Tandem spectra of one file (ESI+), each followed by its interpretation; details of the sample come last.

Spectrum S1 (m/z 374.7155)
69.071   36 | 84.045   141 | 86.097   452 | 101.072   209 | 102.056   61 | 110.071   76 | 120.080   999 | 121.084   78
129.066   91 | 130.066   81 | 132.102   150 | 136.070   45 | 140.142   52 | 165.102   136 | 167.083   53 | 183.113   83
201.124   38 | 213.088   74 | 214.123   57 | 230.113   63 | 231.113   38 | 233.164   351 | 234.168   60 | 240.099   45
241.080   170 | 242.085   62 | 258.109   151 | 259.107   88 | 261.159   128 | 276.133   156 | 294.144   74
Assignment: Fragments with one fitting formula: 165.102 C9H13N2O+, 132.102 C6H14NO2+, 129.066 C5H9N2O2+, 110.071 C5H8N3+. No formula scored well. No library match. RT 3.7 min.

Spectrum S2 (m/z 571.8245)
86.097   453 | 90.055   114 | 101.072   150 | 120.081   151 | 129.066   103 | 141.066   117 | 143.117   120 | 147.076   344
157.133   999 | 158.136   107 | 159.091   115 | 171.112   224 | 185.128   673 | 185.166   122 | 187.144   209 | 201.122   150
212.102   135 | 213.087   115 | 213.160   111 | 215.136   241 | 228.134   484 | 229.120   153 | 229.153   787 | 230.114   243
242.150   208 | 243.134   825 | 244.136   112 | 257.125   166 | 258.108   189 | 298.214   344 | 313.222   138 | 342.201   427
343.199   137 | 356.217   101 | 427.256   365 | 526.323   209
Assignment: Fragments with one fitting formula: 159.091 C10H11N2+, 157.133 C8H17N2O+, 147.076 C5H11N2O3+, 143.117 C7H15N2O+, 141.066 C6H9N2O2+, 90.055 C3H8NO2+. No formula scored well. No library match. RT 3.7 min.

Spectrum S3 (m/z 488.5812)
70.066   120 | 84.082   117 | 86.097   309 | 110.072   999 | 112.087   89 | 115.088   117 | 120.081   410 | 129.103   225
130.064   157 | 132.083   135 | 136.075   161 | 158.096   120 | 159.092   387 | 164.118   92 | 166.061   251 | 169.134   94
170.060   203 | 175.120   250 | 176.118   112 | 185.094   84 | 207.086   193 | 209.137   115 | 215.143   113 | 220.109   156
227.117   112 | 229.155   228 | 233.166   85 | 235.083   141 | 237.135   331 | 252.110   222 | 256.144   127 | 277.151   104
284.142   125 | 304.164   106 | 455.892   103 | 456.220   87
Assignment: Fragments with one fitting formula: 169.134 C9H17N2O+, 164.118 C9H14N3+, 159.092 C10H11N2+, 158.096 C11H12N+, 86.097 C5H12N+. Often a marker: 159.092 (tryptophan immonium), 86.097 (leucine or isoleucine immonium); isomers are possible. No formula scored well. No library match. RT 3.8 min.

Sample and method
Organism or sample type: Mus musculus
MS platform: impact
This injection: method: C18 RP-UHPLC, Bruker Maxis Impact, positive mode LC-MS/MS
Tags: GNPS, Metabolomics, mus musculus
Accession: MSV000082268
